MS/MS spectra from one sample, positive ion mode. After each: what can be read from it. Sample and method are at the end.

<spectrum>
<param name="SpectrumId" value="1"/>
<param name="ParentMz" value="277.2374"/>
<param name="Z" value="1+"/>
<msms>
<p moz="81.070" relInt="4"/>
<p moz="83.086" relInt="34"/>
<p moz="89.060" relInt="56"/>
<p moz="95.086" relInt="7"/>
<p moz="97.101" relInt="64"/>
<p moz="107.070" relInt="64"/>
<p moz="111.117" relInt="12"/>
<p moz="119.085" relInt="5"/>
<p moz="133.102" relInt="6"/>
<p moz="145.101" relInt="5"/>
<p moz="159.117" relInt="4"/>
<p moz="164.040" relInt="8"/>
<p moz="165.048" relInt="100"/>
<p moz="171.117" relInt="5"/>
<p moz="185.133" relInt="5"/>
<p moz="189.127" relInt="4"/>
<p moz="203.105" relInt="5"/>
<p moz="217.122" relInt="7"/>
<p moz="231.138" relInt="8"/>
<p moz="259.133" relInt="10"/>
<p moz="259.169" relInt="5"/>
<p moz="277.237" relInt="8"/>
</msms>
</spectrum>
Likely formula C15H32O4 ([M+H]+, ion C15H33O4+). Confidence 0.96. Retention 5.1 min.
Peak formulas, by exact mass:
- m/z 81.070 C6H9+ (loss of C9H24O4)
- m/z 83.086 C6H11+ (loss of C9H22O4)
- m/z 95.086 C7H11+ (loss of C8H22O4)
- m/z 97.101 C7H13+ (loss of C8H20O4)
- m/z 107.070 C4H11O3+ (loss of C11H22O)
- m/z 111.117 C8H15+ (loss of C7H18O4)
- m/z 119.085 C9H11+ (loss of C6H22O4)
- m/z 133.102 C10H13+ (loss of C5H20O4)
- m/z 277.237 precursor
Candidates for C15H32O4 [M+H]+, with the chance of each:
- 1-[2-(2-hydroxyethoxy)ethoxy]undecan-2-ol, CCCCCCCCCC(O)COCCOCCO (9%)
- OCCCCCCCCCCCOCCOCCO (in silico) (5%)
- something else (86%)

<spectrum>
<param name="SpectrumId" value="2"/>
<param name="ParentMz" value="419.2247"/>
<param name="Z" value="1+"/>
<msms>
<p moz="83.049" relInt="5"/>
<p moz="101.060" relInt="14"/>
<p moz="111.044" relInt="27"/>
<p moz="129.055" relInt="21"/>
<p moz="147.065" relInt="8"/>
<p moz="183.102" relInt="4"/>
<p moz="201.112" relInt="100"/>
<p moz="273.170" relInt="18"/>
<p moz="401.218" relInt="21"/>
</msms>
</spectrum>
[M+H]+ of C20H34O9; probably (AA-BD)2 linear, O=C(O)CCCCC(=O)OCCCCOC(=O)CCCCC(=O)OCCCCO or a near isomer. Confidence 0.73. Retention 4.9 min.
Peak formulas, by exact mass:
- m/z 83.049 C5H7O+
- m/z 101.060 C5H9O2+
- m/z 111.044 C6H7O2+
- m/z 129.055 C6H9O3+
- m/z 147.065 C6H11O4+
- m/z 183.102 C10H15O3+
- m/z 201.112 C10H17O4+
- m/z 273.170 C14H25O5+ (loss of C6H10O4)
- m/z 401.218 C20H33O8+ (loss of H2O)
Candidates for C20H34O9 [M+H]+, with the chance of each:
- (AA-BD)2 linear, O=C(O)CCCCC(=O)OCCCCOC(=O)CCCCC(=O)OCCCCO (18%)
- something else (82%)

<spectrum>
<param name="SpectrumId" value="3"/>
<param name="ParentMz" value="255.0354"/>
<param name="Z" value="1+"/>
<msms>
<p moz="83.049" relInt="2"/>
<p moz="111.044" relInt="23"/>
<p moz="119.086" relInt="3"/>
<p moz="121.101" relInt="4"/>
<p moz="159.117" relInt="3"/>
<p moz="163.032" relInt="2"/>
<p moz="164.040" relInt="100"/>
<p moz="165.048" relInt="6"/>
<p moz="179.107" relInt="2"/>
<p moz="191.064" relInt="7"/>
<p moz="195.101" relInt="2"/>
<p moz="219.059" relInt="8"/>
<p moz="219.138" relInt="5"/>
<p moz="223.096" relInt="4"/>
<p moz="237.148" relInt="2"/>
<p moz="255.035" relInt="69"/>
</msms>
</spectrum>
Ion formula probably C11H12ClN2OS+. Confidence 0.57. Retention 4.7 min.
Peak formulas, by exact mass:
- m/z 164.040 C8H8N2S+•
- m/z 165.048 C8H9N2S+ (loss of C3H3ClO)
- m/z 191.064 C10H11N2S+ (loss of CHClO)
- m/z 219.059 C11H11N2OS+ (loss of HCl)
- m/z 255.035 precursor

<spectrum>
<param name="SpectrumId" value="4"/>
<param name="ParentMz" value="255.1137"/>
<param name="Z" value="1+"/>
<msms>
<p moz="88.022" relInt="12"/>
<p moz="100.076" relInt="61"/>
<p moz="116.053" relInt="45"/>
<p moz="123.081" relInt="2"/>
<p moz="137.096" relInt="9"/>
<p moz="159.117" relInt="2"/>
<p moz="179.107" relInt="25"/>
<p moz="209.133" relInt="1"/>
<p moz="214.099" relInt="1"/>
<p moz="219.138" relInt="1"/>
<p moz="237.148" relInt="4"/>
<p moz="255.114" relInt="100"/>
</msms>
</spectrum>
Ion formula probably C18H16Na+. This ion alone may not settle the call. Much of the strong signal is not assigned to this ion. Retention 4.9 min.

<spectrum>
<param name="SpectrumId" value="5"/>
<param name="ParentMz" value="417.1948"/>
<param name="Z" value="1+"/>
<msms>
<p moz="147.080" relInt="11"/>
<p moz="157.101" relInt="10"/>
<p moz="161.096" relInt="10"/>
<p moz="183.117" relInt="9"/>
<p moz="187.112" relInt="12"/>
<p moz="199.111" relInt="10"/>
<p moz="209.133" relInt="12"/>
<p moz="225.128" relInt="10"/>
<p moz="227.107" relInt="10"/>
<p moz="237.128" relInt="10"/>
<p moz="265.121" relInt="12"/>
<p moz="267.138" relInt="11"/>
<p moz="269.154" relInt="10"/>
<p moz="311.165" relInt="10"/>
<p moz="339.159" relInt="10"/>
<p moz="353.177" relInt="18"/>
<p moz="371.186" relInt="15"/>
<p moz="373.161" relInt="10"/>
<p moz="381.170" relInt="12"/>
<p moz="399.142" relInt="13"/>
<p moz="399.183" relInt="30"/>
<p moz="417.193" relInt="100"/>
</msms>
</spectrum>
Ion formula probably C19H30NO9+. What was isolated is the M+1 isotope of that ion. Confidence 0.73. Retention 4.4 min.

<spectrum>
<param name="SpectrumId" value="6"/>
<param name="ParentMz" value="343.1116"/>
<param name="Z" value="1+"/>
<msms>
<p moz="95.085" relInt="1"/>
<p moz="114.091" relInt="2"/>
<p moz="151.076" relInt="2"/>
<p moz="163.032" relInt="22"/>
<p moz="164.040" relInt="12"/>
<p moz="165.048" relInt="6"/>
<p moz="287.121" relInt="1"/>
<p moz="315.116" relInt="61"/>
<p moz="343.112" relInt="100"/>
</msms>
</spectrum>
Formula candidates: C18H19N2O3S+ (91% of fragment height). Top candidate: [M+H]+ of C18H18N2O3S. If C18H19N2O3S+: fragment formulas: 315.116 C17H19N2O2S+, 165.048 C8H9N2S+, 163.032 C8H7N2S+. Mass differences fit CO to 315.116. Retention 4.3 min.

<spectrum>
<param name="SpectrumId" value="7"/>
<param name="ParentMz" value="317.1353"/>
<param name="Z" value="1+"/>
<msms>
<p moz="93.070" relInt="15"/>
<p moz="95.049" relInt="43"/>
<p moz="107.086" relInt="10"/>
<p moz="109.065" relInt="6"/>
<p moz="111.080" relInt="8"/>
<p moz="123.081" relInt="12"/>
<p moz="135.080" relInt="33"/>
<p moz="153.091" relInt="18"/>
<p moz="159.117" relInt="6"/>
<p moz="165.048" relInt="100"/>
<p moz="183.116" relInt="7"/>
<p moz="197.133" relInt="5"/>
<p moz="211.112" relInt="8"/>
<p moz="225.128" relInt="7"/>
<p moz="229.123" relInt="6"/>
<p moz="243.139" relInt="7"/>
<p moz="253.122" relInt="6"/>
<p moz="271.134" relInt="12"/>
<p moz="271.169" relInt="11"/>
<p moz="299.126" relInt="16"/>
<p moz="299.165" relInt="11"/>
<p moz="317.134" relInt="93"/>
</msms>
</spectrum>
Ion formula probably C13H21N2O7+. This spectrum alone may not be enough to confirm it. Retention 4.2 min.

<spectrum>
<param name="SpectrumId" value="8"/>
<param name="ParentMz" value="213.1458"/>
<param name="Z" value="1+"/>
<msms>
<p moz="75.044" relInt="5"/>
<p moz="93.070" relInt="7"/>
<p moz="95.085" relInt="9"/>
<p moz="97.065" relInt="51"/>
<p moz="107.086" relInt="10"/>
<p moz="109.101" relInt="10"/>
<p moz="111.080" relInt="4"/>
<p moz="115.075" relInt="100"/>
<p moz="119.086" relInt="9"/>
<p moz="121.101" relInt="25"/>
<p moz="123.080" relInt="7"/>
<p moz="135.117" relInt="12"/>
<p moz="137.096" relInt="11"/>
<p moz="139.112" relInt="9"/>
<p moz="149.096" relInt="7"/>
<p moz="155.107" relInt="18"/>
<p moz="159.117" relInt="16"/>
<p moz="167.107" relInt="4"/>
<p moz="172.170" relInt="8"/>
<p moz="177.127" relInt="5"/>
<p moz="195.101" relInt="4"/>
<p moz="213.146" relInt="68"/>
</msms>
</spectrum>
Formula candidates: C10H22NaO3+ (81% of fragment height). By mass alone: 155.107 C9H15O2+, 139.112 C9H15O+, 137.096 C9H13O+, 75.044 C3H7O2+. Retention 4.3 min.

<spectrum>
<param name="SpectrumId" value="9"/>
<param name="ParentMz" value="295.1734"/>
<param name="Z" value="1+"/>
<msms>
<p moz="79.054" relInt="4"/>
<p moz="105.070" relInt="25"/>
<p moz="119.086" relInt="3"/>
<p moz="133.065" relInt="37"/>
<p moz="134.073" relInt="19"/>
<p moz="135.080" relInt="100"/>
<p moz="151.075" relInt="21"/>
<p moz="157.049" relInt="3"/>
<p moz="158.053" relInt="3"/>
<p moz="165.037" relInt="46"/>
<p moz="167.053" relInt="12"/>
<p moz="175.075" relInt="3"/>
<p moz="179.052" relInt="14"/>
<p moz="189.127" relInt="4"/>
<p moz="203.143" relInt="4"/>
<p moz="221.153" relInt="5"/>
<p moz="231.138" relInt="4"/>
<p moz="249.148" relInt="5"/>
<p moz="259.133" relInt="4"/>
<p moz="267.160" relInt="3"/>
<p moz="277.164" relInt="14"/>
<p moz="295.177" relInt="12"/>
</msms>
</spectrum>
Ion formula probably C17H27O2S+. Confidence 0.79. Retention 4.7 min.
Peak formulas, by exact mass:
- m/z 105.070 C8H9+ (loss of C9H18O2S)
- m/z 133.065 C9H9O+ (loss of C8H18OS)
- m/z 134.073 C9H10O+•
- m/z 135.080 C9H11O+ (loss of C8H16OS)
- m/z 151.075 C9H11O2+ (loss of C8H16S)
- m/z 165.037 C9H9OS+ (loss of C8H18O)
- m/z 167.053 C9H11OS+ (loss of C8H16O)
- m/z 179.052 C10H11OS+ (loss of C7H16O)
- m/z 221.153 C14H21O2+ (loss of C3H6S)
- m/z 231.138 C15H19O2+ (loss of C2H8S)

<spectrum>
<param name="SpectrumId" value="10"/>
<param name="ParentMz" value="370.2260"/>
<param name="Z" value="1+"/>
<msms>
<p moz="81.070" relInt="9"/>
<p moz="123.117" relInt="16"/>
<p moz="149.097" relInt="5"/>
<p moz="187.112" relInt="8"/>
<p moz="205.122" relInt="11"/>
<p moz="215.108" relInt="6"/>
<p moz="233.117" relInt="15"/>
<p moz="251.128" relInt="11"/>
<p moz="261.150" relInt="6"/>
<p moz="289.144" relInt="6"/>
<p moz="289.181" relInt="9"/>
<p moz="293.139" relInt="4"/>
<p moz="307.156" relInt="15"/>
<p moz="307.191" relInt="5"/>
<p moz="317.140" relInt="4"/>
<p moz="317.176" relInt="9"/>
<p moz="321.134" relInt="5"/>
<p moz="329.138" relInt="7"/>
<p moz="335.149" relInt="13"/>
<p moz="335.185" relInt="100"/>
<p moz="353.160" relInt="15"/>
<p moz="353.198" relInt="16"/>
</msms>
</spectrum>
By mass alone: 123.117 C9H15+, 81.070 C6H9+. Retention 4.9 min.

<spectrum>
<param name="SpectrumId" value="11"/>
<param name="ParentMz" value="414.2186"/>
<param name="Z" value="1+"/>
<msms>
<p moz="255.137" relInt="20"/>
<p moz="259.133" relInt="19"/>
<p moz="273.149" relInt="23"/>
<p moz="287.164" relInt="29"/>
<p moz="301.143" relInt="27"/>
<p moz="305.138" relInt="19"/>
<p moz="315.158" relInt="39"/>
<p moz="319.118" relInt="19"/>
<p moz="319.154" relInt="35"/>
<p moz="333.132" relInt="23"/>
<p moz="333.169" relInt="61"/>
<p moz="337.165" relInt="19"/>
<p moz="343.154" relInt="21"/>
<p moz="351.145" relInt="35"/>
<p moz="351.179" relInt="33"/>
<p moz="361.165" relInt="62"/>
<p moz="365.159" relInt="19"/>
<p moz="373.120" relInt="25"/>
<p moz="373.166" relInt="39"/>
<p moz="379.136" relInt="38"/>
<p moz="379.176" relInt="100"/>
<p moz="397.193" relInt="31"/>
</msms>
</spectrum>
Mass differences fit NH3 to 397.193. Retention 4.4 min.

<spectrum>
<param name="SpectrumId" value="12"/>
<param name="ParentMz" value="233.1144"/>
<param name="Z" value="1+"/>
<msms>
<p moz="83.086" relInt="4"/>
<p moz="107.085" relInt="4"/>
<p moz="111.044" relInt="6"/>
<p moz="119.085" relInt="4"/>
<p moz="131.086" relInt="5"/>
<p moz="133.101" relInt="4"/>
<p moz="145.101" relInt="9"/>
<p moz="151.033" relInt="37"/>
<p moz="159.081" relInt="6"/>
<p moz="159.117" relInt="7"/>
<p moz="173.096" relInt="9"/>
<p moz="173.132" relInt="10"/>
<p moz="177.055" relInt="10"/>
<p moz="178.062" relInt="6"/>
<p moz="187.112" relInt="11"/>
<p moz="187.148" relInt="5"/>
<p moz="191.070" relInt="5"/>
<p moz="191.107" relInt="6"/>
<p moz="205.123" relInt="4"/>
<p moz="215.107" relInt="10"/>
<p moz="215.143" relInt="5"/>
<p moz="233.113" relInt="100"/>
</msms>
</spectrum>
The ion is C12H18NaO3+. This ion alone may not settle the call. Retention 4.8 min.

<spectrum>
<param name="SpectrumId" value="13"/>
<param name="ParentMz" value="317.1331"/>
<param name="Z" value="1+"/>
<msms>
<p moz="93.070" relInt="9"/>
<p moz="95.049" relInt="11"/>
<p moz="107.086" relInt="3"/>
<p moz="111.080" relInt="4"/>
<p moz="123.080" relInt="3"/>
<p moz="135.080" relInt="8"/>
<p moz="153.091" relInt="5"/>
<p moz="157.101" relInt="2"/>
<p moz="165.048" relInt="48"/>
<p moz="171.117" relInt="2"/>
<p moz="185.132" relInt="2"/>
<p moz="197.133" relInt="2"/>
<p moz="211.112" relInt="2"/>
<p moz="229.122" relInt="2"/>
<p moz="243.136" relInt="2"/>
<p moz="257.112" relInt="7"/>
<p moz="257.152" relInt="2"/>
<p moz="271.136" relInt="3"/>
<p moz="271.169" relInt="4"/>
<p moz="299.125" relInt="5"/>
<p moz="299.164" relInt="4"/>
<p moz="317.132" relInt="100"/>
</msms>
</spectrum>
Mass differences fit C2H4O2 to 257.112. By mass alone: 135.080 C9H11O+, 123.080 C8H11O+, 111.080 C7H11O+, 107.086 C8H11+, 95.049 C6H7O+, 93.070 C7H9+. Retention 4.7 min.

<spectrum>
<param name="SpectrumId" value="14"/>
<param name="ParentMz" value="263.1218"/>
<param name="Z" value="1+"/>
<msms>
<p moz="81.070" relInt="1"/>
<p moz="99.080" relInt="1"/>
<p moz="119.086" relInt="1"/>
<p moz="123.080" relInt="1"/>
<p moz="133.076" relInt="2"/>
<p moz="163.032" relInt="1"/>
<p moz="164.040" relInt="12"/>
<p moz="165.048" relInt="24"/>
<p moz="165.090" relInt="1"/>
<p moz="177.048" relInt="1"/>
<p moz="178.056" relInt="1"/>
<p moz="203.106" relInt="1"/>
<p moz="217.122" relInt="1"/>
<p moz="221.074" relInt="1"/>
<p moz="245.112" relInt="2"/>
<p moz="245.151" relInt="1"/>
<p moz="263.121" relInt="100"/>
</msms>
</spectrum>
Formula candidates: C14H19N2OS+ (86% of fragment height). Top candidate: [M+H]+ of C14H18N2OS. If C14H19N2OS+: fragment formulas: 245.112 C14H17N2S+, 165.048 C8H9N2S+, 163.032 C8H7N2S+, 133.076 C8H9N2+, 123.080 C8H11O+, 119.086 C9H11+, 81.070 C6H9+. Retention 4.5 min.

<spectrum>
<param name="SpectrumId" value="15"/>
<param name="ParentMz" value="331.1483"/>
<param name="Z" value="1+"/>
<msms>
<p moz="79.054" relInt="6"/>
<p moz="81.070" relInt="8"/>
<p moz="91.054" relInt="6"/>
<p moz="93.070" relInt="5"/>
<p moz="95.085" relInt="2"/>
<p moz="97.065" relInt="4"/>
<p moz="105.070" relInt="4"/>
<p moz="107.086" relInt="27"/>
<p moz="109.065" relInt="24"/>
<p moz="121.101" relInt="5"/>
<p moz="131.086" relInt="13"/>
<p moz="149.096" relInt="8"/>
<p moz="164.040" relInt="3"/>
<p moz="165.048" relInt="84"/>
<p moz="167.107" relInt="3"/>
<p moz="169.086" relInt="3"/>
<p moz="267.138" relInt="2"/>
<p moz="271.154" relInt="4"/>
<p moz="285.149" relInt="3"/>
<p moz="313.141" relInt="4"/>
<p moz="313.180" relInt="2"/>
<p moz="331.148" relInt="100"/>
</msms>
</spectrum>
Ion formula probably C18H23N2O2S+. Confidence 0.65. Retention 4.6 min.
Peak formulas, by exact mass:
- m/z 79.054 C6H7+
- m/z 81.070 C6H9+
- m/z 91.054 C7H7+
- m/z 93.070 C7H9+
- m/z 97.065 C6H9O+
- m/z 105.070 C8H9+
- m/z 107.086 C8H11+
- m/z 109.065 C7H9O+
- m/z 121.101 C9H13+
- m/z 131.086 C10H11+
- m/z 149.096 C10H13O+ (loss of C8H10N2OS)
- m/z 165.048 C8H9N2S+ (loss of C10H14O2)
- m/z 331.148 precursor

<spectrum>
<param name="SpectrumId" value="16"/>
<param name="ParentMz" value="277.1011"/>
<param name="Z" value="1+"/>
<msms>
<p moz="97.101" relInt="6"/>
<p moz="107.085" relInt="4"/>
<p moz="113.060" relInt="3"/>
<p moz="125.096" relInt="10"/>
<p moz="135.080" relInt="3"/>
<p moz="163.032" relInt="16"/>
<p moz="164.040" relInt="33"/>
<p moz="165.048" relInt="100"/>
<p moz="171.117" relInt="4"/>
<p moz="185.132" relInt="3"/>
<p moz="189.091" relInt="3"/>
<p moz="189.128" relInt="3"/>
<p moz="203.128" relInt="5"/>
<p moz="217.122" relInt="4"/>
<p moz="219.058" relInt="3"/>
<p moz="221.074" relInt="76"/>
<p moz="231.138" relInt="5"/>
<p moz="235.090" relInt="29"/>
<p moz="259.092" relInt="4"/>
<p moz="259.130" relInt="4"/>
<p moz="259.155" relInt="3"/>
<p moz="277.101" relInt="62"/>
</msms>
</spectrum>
Formula candidates: C14H17N2O2S+ (84% of fragment height). If C14H17N2O2S+: fragments: 235.090 C12H15N2OS+, 221.074 C11H13N2OS+, 165.048 C8H9N2S+, 163.032 C8H7N2S+, 125.096 C8H13O+, 97.101 C7H13+. Mass differences fit C2H2O to 235.090. Retention 4.3 min.

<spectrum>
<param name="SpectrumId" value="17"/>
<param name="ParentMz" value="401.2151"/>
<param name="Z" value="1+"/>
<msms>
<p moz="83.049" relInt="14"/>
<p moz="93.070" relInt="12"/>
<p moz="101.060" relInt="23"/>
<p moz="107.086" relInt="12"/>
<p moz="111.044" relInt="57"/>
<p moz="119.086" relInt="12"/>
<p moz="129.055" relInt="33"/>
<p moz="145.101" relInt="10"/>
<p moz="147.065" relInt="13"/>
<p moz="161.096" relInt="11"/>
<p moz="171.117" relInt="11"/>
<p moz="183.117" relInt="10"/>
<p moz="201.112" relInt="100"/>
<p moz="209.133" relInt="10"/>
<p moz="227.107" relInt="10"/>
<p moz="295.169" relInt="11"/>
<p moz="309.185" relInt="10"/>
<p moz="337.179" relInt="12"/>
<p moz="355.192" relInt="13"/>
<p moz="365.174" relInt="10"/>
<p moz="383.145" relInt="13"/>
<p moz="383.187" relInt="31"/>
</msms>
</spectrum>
The ion at 201.112 would be the monomer if this is a proton-bound dimer. By mass alone: 171.117 C13H15+, 145.101 C11H13+, 129.055 C6H9O3+, 119.086 C9H11+, 111.044 C6H7O2+, 107.086 C8H11+, 101.060 C5H9O2+, 93.070 C7H9+, 83.049 C5H7O+. Retention 5.0 min.

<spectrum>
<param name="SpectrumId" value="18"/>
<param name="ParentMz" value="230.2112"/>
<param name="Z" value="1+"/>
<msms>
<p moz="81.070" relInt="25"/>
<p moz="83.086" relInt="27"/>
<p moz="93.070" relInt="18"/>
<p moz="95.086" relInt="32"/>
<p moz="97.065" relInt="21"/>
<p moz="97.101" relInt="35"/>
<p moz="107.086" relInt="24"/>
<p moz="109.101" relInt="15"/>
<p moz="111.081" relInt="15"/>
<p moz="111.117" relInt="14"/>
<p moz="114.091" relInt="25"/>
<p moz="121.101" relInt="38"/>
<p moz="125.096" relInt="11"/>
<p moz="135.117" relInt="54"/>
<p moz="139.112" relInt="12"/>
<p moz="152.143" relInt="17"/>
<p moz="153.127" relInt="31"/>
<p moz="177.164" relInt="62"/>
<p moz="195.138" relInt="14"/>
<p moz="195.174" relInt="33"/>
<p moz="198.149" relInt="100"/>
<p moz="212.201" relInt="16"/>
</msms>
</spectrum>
The ion is C13H28NO2+. Confidence 1.00. Retention 4.9 min.
Peak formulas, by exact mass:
- m/z 81.070 C6H9+ (loss of C7H19NO2)
- m/z 83.086 C6H11+ (loss of C7H17NO2)
- m/z 93.070 C7H9+ (loss of C6H19NO2)
- m/z 95.086 C7H11+ (loss of C6H17NO2)
- m/z 97.065 C6H9O+ (loss of C7H19NO)
- m/z 97.101 C7H13+ (loss of C6H15NO2)
- m/z 107.086 C8H11+ (loss of C5H17NO2)
- m/z 109.101 C8H13+ (loss of C5H15NO2)
- m/z 111.081 C7H11O+ (loss of C6H17NO)
- m/z 111.117 C8H15+ (loss of C5H13NO2)
- m/z 114.091 C6H12NO+ (loss of C7H16O)
- m/z 121.101 C9H13+ (loss of C4H15NO2)
- m/z 125.096 C8H13O+ (loss of C5H15NO)
- m/z 135.117 C10H15+ (loss of C3H13NO2)
- m/z 152.143 C10H18N+ (loss of C3H10O2)
- m/z 153.127 C10H17O+ (loss of C3H11NO)
- m/z 177.164 C13H21+ (loss of 2 H2O + NH3)
- m/z 195.174 C13H23O+ (loss of H2O + NH3)
- m/z 212.201 C13H26NO+ (loss of H2O)

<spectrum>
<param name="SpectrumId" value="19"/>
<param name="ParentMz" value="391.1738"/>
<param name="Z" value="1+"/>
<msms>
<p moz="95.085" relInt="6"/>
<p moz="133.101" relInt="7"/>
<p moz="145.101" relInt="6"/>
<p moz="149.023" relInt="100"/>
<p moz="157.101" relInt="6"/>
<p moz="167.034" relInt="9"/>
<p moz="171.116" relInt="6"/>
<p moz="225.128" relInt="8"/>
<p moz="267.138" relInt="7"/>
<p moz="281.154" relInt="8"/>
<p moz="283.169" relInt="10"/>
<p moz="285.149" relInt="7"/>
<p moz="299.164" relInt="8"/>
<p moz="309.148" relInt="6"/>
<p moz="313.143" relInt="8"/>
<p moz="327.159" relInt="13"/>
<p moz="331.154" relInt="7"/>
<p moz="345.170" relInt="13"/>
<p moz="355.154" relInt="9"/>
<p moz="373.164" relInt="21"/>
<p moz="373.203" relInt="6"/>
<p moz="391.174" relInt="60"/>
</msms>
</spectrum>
Likely formula C21H26O7 ([M+H]+, ion C21H27O7+). Confidence 0.81. Retention 4.5 min.
Peak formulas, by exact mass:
- m/z 95.085 C7H11+
- m/z 133.101 C10H13+
- m/z 145.101 C11H13+
- m/z 149.023 C8H5O3+
- m/z 157.101 C12H13+
- m/z 167.034 C8H7O4+
- m/z 171.116 C13H15+
- m/z 225.128 C16H17O+ (loss of C5H10O6)
- m/z 267.138 C18H19O2+ (loss of C3H8O5)
- m/z 281.154 C19H21O2+ (loss of C2H6O5)
- m/z 283.169 C19H23O2+ (loss of C2H4O5)
- m/z 285.149 C18H21O3+ (loss of C3H6O4)
- m/z 299.164 C19H23O3+ (loss of C2H4O4)
- m/z 309.148 C20H21O3+ (loss of CH6O4)
- m/z 313.143 C19H21O4+ (loss of C2H6O3)
- m/z 327.159 C20H23O4+ (loss of CH2O2 + H2O)
- m/z 331.154 C19H23O5+ (loss of C2H4O2)
- m/z 345.170 C20H25O5+ (loss of CH2O2)
- m/z 355.154 C21H23O5+ (loss of 2 H2O)
- m/z 373.164 C21H25O6+ (loss of H2O)
- m/z 391.174 precursor

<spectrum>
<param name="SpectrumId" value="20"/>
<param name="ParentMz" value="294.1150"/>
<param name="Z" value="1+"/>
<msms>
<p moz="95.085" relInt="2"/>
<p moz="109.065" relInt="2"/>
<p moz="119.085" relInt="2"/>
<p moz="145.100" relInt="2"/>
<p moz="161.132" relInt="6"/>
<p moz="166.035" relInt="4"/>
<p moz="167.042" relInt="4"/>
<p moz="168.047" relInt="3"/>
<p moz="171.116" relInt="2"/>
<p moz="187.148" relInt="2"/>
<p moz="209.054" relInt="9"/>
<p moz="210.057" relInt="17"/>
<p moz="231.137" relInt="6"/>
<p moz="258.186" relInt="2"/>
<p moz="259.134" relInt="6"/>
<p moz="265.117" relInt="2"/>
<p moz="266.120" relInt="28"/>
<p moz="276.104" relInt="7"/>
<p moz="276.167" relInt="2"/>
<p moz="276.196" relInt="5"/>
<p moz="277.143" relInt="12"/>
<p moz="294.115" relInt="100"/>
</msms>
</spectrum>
Mass differences fit H2O to 276.104, CO to 266.120. By mass alone: 161.132 C12H17+, 119.085 C9H11+, 95.085 C7H11+. Retention 5.0 min.

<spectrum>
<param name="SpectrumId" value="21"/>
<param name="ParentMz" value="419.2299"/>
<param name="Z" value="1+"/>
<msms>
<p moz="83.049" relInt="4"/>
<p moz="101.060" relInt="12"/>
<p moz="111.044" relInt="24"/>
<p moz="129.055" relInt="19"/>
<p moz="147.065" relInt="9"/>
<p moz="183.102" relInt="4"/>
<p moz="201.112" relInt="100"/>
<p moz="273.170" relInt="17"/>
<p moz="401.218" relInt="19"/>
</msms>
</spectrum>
Tentatively (AA-BD)2 linear, O=C(O)CCCCC(=O)OCCCCOC(=O)CCCCC(=O)OCCCCO (C20H34O9, [M+H]+). Likely class: Hydroxy acids and derivatives. Confidence 0.59. Retention 5.0 min.
Peak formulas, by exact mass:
- m/z 83.049 C5H7O+
- m/z 101.060 C5H9O2+
- m/z 111.044 C6H7O2+
- m/z 129.055 C6H9O3+
- m/z 147.065 C6H11O4+
- m/z 201.112 C10H17O4+
- m/z 273.170 C14H25O5+ (loss of C6H10O4)
- m/z 401.218 C20H33O8+ (loss of H2O)
Candidates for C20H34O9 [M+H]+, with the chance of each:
- (AA-BD)2 linear, O=C(O)CCCCC(=O)OCCCCOC(=O)CCCCC(=O)OCCCCO (59%)
- something else (41%)

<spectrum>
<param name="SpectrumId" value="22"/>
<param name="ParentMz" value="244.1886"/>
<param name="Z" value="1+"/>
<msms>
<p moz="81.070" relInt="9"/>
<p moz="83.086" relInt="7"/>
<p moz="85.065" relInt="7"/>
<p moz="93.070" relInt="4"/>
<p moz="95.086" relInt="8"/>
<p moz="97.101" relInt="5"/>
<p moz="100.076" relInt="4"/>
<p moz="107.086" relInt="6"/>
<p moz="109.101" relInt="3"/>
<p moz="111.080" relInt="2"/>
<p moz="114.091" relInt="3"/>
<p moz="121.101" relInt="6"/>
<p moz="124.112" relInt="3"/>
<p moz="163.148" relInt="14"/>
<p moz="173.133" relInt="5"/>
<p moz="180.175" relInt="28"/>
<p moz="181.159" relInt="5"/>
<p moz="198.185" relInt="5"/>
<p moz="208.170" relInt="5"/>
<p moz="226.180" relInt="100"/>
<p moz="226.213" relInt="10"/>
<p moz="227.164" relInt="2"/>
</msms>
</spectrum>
No confident match or formula. Retention 4.8 min.

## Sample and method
Source given for the study: environmental samples
Acquired on: Q Exactive
Study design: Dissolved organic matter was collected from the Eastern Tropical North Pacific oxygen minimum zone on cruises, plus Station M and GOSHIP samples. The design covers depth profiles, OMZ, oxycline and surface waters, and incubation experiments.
Extract: solid phase extraction (PPL), methanol
Material: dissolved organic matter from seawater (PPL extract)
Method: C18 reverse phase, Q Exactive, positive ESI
Study: Lab ETNP 2017 and 2018
Keywords: DOM, marine metabolomes
Repository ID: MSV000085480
